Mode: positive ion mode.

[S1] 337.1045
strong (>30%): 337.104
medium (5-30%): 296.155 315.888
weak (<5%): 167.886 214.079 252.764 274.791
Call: Ion formula C18H18NaO5+; adduct and structure open. This ion alone may not settle the call. Eluted at 1.7 min.

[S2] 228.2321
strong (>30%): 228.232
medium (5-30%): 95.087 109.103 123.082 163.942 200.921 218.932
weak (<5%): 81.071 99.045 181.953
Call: Ion formula probably C14H30NO+. This spectrum alone may not be enough to confirm it. Eluted at 1.6 min.

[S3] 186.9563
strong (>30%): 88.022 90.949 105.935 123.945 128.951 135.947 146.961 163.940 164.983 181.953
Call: Likely inorganic or metal-containing ion. Eluted at 1.5 min.

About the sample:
Source given for the study: environmental samples
Acquired on: Q-Exactive
Preparation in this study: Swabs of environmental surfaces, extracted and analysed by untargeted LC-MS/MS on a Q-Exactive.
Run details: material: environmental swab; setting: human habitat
Study: MS Human Habitat Group 2
Tags: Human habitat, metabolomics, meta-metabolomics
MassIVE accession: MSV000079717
